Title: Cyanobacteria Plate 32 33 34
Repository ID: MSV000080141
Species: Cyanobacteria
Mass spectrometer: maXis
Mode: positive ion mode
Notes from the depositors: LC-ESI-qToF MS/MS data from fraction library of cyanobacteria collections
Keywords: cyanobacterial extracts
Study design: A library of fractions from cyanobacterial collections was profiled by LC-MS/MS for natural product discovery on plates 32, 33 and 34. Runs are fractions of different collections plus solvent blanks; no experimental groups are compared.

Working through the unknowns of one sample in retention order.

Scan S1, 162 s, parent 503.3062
133.0859 1000 "C6H13O3+ (*CCOCCOCCO)"; 134.0883 112; 175.1005 83; 177.1114 683 "C8H17O4+ (*CCOCCOCCOCCO)"; 221.1388 170 "C10H21O5+ (*CCOCCOCCOCCOCCO)"; 265.1637 84 "C12H25O6+ (*CCOCCOCCOCCOCCOCCO)"; 266.1635 93; 281.1098 78; 283.1758 219 "C12H27O7+ (*OCCOCCOCCOCCOCCOCCO)"; 503.3030 683 "C22H47O12+ precursor"
Assignment: Likely undecaethylene glycol, OCCOCCOCCOCCOCCOCCOCCOCCOCCOCCOCCO (C22H46O12, [M+H]+). Likely class: Organooxygen compounds.
Possible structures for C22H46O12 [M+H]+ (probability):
undecaethylene glycol, OCCOCCOCCOCCOCCOCCOCCOCCOCCOCCOCCO: 0.83
something else: 0.17

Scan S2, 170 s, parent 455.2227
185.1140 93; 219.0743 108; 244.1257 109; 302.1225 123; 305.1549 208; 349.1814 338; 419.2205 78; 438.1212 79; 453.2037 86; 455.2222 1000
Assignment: No confident match or formula.

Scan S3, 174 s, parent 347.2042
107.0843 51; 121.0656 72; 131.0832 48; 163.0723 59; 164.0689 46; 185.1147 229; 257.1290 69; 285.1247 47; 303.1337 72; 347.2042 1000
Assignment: Fragments with one fitting formula: 121.0656 C8H9O+.

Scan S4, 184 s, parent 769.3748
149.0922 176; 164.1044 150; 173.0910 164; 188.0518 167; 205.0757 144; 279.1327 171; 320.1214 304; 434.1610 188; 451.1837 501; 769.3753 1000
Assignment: Unknown.

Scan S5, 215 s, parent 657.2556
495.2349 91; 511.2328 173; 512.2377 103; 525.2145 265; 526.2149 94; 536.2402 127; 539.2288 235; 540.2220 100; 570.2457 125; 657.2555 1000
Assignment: Precursor loses C5H8O4 to 525.2145.

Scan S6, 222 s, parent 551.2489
211.2076 30; 230.9921 102; 249.0050 65; 285.2422 51 "C17H33O3+"; 304.2525 33; 325.2334 550 "C17H34NaO4+"; 326.2373 107; 327.2357 33; 417.3042 43; 551.2502 1000 "C23H44NaO11S+ precursor"
Assignment: Tentatively the lipid SQMG 14:0 (C23H44O11S, [M+Na]+).

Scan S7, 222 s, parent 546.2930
109.1013 79 "C8H13+"; 191.0012 92 "C6H7O5S+"; 193.1969 92; 211.2050 140 "C14H27O+"; 285.2427 1000 "C17H33O3+"; 286.2441 190; 303.2521 694 "C17H35O4+"; 304.2543 314; 351.2564 115 "C18H39O4S+"; 511.2612 123
Assignment: Tentatively the lipid SQMG 14:0 (C23H44O11S, [M+NH4]+).

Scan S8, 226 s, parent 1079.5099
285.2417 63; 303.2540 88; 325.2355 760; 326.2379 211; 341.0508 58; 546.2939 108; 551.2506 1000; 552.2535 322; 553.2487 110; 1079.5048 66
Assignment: Ion formula probably C46H88NaO22S2+. Another ion of the same compound would help confirm this. Some main peaks are unassigned, so the spectrum may be mixed.

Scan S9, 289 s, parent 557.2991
123.1172 39; 239.2374 459 "C16H31O+"; 240.2401 79; 257.2473 75 "C16H33O2+"; 313.2749 1000 "C19H37O3+"; 314.2770 216; 315.2812 44; 331.2843 415 "C19H39O4+"; 332.2874 120; 539.2892 32
Assignment: Tentatively the lipid SQMG 16:0 (C25H48O11S, [M+H]+).

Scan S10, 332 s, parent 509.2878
277.1575 38; 331.2099 45 "C17H31O6+"; 429.3283 32; 465.2574 47; 509.2867 1000 "C26H46KO7+ precursor"
Assignment: Ion formula C26H46KO7+; adduct and structure open. Likely class: Benzene and substituted derivatives. Another ion of the same compound would help confirm this.

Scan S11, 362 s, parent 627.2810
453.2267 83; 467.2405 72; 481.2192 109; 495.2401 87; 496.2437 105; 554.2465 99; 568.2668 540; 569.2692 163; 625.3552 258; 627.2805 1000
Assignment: Precursor loses C5H8O4 to 495.2401, C6H10O4 to 481.2192.

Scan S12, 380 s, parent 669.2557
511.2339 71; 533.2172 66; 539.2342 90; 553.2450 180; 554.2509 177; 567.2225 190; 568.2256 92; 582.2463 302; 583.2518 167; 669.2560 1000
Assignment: Precursor loses C3H2O3 to 583.2518.

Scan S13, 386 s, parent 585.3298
95.0830 121; 109.0998 190; 249.2574 141 "C18H33+"; 267.2679 660 "C18H35O+"; 268.2723 127; 285.2799 123 "C18H37O2+"; 341.3060 1000 "C21H41O3+"; 342.3113 421; 359.3151 596 "C21H43O4+"; 360.3196 274
Assignment: Likely the lipid SQMG 18:0 (C27H52O11S, [M+H]+).

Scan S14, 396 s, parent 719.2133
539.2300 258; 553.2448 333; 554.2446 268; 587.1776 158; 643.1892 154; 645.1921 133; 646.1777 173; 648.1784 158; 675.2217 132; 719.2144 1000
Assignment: Formula candidates: C40H36N2O9P+, score 0.13. Precursor loses CO2 to 675.2217.

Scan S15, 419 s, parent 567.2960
254.0956 87 "C19H12N+"; 337.1001 111; 371.2236 155; 421.2370 73; 449.2312 83; 467.2745 99; 523.2685 251 "C32H35N4O3+ (loss of C2H4O)"; 539.3006 87 "C33H39N4O3+ (loss of CO)"; 565.2744 136; 567.2939 1000 "C34H39N4O4+ precursor"
Assignment: Ion formula probably C34H39N4O4+. This scan alone may not settle the call.

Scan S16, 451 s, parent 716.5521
133.0866 239 "C6H13O3+"; 177.1081 106; 397.2399 100; 415.2507 55 "C18H39O10+"; 503.3055 267 "C22H47O12+"; 504.3098 70; 700.5308 46; 716.5524 1000 "C36H78NO12+ precursor"
Assignment: Ion formula probably C36H78NO12+.
Possible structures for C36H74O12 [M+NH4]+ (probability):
CCCCCCCCCCCCCCOCCOCCOCCOCCOCCOCCOCCOCCOCCOCCOCCO: 0.24
something else: 0.76

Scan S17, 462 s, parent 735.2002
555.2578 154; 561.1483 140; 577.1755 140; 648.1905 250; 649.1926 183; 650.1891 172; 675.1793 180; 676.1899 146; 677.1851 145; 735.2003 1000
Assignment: Precursor loses C2H4O2 to 675.1793.

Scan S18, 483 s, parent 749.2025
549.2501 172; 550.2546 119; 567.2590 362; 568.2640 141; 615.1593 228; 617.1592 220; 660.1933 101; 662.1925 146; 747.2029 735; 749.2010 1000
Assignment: Precursor loses C5H8O4 to 617.1592.

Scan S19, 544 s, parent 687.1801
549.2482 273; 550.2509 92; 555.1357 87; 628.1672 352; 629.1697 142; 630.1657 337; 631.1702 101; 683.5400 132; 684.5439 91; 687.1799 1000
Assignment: Precursor loses C5H8O4 to 555.1357.
